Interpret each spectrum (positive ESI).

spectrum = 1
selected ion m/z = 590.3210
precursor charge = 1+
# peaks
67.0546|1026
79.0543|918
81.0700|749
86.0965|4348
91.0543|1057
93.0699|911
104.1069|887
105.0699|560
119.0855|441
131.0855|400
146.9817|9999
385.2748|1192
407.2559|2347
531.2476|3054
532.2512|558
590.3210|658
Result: A weak lead: LPC 22:6, C30H50NO7P, [M+Na]+. Eluted at 360 s.
Annotated peaks: 67.0546 C5H7+; 79.0543 C6H7+; 81.0700 C6H9+; 86.0965 C5H12N+; 91.0543 C7H7+; 93.0699 C7H9+; 104.1069 C5H14NO+; 105.0699 C8H9+; 119.0855 C9H11+; 131.0855 C10H11+; 146.9817 C2H5NaO4P+; 385.2748 C25H37O3+; 531.2476 C27H41NaO7P+ (loss of C3H9N); 590.3210 C30H50NNaO7P+ precursor

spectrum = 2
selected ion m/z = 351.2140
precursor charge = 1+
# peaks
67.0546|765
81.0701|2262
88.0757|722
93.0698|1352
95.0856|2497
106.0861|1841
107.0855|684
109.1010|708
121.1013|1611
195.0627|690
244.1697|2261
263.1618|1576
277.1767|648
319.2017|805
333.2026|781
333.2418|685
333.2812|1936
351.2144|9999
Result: Ion formula probably C18H32NaO5+. A better scan would help confirm this. Eluted at 361 s.
Annotated peaks: 67.0546 C5H7+; 81.0701 C6H9+; 93.0698 C7H9+; 95.0856 C7H11+; 107.0855 C8H11+; 109.1010 C8H13+; 121.1013 C9H13+; 195.0627 C8H12NaO4+; 263.1618 C14H24NaO3+ (loss of C4H8O2); 277.1767 C15H26NaO3+ (loss of C3H6O2); 333.2026 C18H30NaO4+ (loss of H2O); 351.2144 C18H32NaO5+ precursor

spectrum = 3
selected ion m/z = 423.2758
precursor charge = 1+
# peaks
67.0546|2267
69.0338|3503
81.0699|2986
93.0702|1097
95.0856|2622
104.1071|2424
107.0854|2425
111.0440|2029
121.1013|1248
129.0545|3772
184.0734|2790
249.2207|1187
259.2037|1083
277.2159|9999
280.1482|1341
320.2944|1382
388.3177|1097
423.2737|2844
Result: Ion formula probably C24H39O6+. Eluted at 361 s.
Annotated peaks: 67.0546 C5H7+; 69.0338 C4H5O+; 81.0699 C6H9+; 93.0702 C7H9+; 95.0856 C7H11+; 107.0854 C8H11+; 111.0440 C6H7O2+; 121.1013 C9H13+; 129.0545 C6H9O3+; 184.0734 C9H12O4+•; 249.2207 C17H29O+; 277.2159 C18H29O2+; 423.2737 C24H39O6+ precursor

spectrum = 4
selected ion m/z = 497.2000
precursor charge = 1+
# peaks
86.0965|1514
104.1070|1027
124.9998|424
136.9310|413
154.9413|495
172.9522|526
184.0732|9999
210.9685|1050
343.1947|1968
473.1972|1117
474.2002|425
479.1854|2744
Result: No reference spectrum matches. No formula scored well. Small ions: 104.1070 C5H14NO+, 86.0965 C5H12N+. Eluted at 364 s.

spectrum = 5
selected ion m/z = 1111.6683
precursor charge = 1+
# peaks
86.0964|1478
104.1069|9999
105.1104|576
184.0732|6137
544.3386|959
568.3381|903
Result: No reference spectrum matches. No formula scored well. Small ions: 104.1069 C5H14NO+, 86.0964 C5H12N+. Often a marker: 104.1069 (choline); isomers are possible. Eluted at 365 s.

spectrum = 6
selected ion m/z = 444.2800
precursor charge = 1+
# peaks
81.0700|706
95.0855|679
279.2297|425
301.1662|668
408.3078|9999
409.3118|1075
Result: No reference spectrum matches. No formula scored well. Small ions: 95.0855 C7H11+, 81.0700 C6H9+. Eluted at 370 s.

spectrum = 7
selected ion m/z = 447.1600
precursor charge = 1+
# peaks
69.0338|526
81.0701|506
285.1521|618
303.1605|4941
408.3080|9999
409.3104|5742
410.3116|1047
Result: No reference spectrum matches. No formula scored well. Small ions: 81.0701 C6H9+, 69.0338 C4H5O+. Eluted at 372 s.

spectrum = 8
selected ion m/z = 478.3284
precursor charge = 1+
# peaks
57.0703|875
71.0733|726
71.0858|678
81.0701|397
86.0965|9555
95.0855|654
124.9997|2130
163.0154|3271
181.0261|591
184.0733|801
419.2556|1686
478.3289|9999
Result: Likely the lipid LPC 16:0 (C24H50NO7P, [M+H-H2O]+). Eluted at 375 s.
Annotated peaks: 57.0703 C4H9+; 71.0858 C5H11+; 81.0701 C6H9+; 86.0965 C5H12N+; 95.0855 C7H11+; 124.9997 C2H6O4P+; 163.0154 C5H8O4P+; 181.0261 C5H10O5P+; 184.0733 C5H15NO4P+; 419.2556 C21H40O6P+ (loss of C3H9N); 478.3289 C24H49NO6P+ precursor

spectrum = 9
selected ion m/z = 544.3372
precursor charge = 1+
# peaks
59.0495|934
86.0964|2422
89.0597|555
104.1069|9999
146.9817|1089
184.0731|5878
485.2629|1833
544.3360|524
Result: Likely the lipid LPC 20:4 (C28H50NO7P, [M+H]+). Eluted at 389 s.
Annotated peaks: 59.0495 C3H7O+; 86.0964 C5H12N+; 104.1069 C5H14NO+; 184.0731 C5H15NO4P+; 544.3360 C28H51NO7P+ precursor

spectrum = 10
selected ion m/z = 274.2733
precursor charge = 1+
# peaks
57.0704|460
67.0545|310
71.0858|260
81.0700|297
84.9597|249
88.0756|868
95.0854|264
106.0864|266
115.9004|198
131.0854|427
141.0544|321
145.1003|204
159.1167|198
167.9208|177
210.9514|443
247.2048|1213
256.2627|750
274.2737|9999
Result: C16H36NO2+; most likely C16H35NO2 as [M+H]+. No structure assigned. Eluted at 392 s.
Annotated peaks: 57.0704 C4H9+; 67.0545 C5H7+; 71.0858 C5H11+; 81.0700 C6H9+; 88.0756 C4H10NO+; 95.0854 C7H11+; 106.0864 C4H12NO2+; 256.2627 C16H34NO+ (loss of H2O); 274.2737 C16H36NO2+ precursor
Possible structures (probability): Lauryldiethanolamine, CCCCCCCCCCCCN(CCO)CCO as [M+H]+ 33%; Palmitic acid, CCCCCCCCCCCCCCCC(=O)O as [M+NH4]+ 10%; something else 57%

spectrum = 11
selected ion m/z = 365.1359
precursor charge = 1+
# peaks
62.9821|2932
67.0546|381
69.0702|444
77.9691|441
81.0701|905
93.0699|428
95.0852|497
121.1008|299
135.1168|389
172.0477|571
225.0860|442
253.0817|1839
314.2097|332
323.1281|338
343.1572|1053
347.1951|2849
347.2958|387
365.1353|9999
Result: Ion formula probably C20H22NaO5+. A better scan would help confirm this. Eluted at 395 s.

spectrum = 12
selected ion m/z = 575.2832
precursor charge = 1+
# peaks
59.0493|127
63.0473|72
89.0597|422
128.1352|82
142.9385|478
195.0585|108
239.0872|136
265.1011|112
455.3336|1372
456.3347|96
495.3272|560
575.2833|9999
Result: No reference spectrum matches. No formula scored well. Precursor loses SO3 to 495.3272. Small ions: 89.0597 C4H9O2+, 59.0493 C3H7O+. Often a marker: 89.0597 (polyethylene glycol unit); isomers are possible. Eluted at 400 s.

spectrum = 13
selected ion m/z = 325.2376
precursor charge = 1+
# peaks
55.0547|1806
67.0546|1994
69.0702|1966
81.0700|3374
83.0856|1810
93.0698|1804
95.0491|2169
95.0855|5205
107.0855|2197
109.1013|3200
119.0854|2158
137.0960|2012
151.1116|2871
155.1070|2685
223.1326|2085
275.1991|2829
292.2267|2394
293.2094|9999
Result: Composition C19H33O4+; not identified further. Eluted at 402 s.
Annotated peaks: 55.0547 C4H7+; 67.0546 C5H7+; 69.0702 C5H9+; 81.0700 C6H9+; 83.0856 C6H11+; 93.0698 C7H9+; 95.0491 C6H7O+; 95.0855 C7H11+; 107.0855 C8H11+; 109.1013 C8H13+; 119.0854 C9H11+; 137.0960 C9H13O+; 151.1116 C10H15O+; 155.1070 C9H15O2+; 223.1326 C13H19O3+

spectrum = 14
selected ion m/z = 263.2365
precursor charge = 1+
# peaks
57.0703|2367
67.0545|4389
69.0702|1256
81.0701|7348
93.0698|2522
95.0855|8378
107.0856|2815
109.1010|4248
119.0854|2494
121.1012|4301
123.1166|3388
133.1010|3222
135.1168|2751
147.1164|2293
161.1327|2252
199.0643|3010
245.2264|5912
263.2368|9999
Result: Composition C18H31O+; not identified further. Eluted at 403 s.
Annotated peaks: 57.0703 C4H9+; 67.0545 C5H7+; 69.0702 C5H9+; 81.0701 C6H9+; 93.0698 C7H9+; 95.0855 C7H11+; 107.0856 C8H11+; 109.1010 C8H13+; 119.0854 C9H11+; 121.1012 C9H13+; 123.1166 C9H15+; 133.1010 C10H13+; 135.1168 C10H15+; 147.1164 C11H15+; 161.1327 C12H17+; 245.2264 C18H29+ (loss of H2O); 263.2368 C18H31O+ precursor

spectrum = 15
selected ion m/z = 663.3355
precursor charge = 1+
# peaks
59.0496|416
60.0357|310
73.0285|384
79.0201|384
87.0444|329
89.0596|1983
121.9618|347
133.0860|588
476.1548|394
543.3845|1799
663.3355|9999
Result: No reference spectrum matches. No formula scored well. Small ions: 133.0860 C6H13O3+, 89.0596 C4H9O2+, 87.0444 C4H7O2+, 73.0285 C3H5O2+, 59.0496 C3H7O+. Often a marker: 133.0860 (polyethylene glycol unit), 89.0596 (polyethylene glycol unit); isomers are possible. Eluted at 403 s.

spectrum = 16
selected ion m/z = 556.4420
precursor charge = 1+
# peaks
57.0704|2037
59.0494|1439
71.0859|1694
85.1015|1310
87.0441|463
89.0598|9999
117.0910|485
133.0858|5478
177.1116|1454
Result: [M+NH4]+ of C28H58O9; probably Octaethylene glycol monododecyl ether, CCCCCCCCCCCCOCCOCCOCCOCCOCCOCCOCCOCCO or a near isomer. Likely class: Organooxygen compounds. Eluted at 403 s.
Annotated peaks: 57.0704 C4H9+; 59.0494 C3H7O+; 71.0859 C5H11+; 85.1015 C6H13+; 87.0441 C4H7O2+; 89.0598 C4H9O2+; 117.0910 C6H13O2+; 133.0858 C6H13O3+; 177.1116 C8H17O4+
Possible structures for C28H58O9 [M+NH4]+ (probability): Octaethylene glycol monododecyl ether, CCCCCCCCCCCCOCCOCCOCCOCCOCCOCCOCCOCCO 74%; something else 26%

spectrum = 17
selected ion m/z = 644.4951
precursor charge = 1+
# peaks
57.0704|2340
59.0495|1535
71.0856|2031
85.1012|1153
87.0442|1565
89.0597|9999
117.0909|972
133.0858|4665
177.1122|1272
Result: Tentatively CCCCCCCCCCCCOCCOCCOCCOCCOCCOCCOCCOCCOCCOCCO or a related isomer (C32H66O11, [M+NH4]+). Eluted at 405 s.
Annotated peaks: 57.0704 C4H9+; 59.0495 C3H7O+; 71.0856 C5H11+; 85.1012 C6H13+; 87.0442 C4H7O2+; 89.0597 C4H9O2+; 117.0909 C6H13O2+; 133.0858 C6H13O3+; 177.1122 C8H17O4+
Possible structures for C32H66O11 [M+NH4]+ (probability): CCCCCCCCCCCCOCCOCCOCCOCCOCCOCCOCCOCCOCCOCCO 52%; something else 48%

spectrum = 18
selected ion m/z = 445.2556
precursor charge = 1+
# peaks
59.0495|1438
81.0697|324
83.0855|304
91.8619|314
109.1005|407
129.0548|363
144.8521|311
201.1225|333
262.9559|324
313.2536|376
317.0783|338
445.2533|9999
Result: Ion formula probably C24H38NaO6+. Another ion of the same compound would help confirm this. Eluted at 408 s.
Annotated peaks: 59.0495 C3H7O+; 81.0697 C6H9+; 83.0855 C6H11+; 109.1005 C8H13+; 129.0548 C6H9O3+; 313.2536 C22H33O+; 445.2533 C24H38NaO6+ precursor

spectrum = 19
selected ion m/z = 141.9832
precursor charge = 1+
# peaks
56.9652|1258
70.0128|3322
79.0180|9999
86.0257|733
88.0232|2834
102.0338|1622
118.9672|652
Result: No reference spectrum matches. No formula scored well. Small ions: 79.0180 C5H3O+. Eluted at 408 s.

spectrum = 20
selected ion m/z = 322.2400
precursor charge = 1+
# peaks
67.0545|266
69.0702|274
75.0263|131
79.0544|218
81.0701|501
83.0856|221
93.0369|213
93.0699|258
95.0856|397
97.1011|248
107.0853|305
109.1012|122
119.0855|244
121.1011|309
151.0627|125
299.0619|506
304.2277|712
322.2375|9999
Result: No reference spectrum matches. No formula scored well. Small ions: 121.1011 C9H13+, 119.0855 C9H11+, 109.1012 C8H13+, 107.0853 C8H11+, 97.1011 C7H13+, 95.0856 C7H11+, 93.0699 C7H9+, 83.0856 C6H11+, 81.0701 C6H9+, 79.0544 C6H7+, 69.0702 C5H9+, 67.0545 C5H7+. Eluted at 410 s.

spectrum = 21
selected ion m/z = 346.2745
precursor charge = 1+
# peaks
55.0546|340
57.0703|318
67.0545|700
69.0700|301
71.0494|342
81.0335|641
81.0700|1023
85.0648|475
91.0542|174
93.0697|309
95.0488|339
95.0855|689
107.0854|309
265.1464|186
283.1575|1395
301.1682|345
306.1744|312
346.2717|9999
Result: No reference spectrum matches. No formula scored well. Small ions: 107.0854 C8H11+, 95.0855 C7H11+, 95.0488 C6H7O+, 93.0697 C7H9+, 91.0542 C7H7+, 85.0648 C5H9O+, 81.0700 C6H9+, 81.0335 C5H5O+, 71.0494 C4H7O+, 69.0700 C5H9+, 67.0545 C5H7+, 57.0703 C4H9+, 55.0546 C4H7+. Eluted at 412 s.

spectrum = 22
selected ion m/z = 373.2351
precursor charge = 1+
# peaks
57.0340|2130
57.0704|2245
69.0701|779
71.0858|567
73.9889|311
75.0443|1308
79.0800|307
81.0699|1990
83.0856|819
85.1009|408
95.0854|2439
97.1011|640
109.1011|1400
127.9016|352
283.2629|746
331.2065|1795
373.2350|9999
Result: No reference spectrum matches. Formula candidates: C21H34NaO4+ (76% of fragment height). Small ions: 109.1011 C8H13+, 97.1011 C7H13+, 95.0854 C7H11+, 85.1009 C6H13+, 83.0856 C6H11+, 81.0699 C6H9+, 75.0443 C3H7O2+, 71.0858 C5H11+, 69.0701 C5H9+, 57.0704 C4H9+, 57.0340 C3H5O+. Eluted at 415 s.

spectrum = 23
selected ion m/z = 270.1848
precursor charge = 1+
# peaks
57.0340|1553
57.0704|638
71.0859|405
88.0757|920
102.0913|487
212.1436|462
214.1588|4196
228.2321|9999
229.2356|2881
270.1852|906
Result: Composition C18H24NO+; not identified further. A better scan would help confirm this. Much of the strong signal is not assigned to this ion. Eluted at 415 s.

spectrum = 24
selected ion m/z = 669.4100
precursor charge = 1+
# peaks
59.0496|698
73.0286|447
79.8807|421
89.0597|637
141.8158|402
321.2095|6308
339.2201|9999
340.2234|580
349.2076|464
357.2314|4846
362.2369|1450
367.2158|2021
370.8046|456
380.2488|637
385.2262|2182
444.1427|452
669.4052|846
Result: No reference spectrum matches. No formula scored well. Small ions: 89.0597 C4H9O2+, 59.0496 C3H7O+. Eluted at 416 s.

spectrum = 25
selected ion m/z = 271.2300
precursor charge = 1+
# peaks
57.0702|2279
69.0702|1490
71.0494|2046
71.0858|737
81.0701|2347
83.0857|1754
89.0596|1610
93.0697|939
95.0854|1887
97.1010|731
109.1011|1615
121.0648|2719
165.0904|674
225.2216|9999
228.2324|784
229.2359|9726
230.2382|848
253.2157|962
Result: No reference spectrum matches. No formula scored well. Small ions: 71.0858 C5H11+, 71.0494 C4H7O+, 69.0702 C5H9+, 57.0702 C4H9+. Eluted at 417 s.

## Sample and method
Sample origin: Mus musculus
Mass spectrometer: Q Exactive
Preparation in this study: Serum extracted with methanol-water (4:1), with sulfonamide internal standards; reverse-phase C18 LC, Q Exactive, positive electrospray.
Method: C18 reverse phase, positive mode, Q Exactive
Material: serum
Strain: C57BL/6N
Extract: methanol-water (4:1)
Treatment: sleep deprivation
Project: ONR Primary - plasma
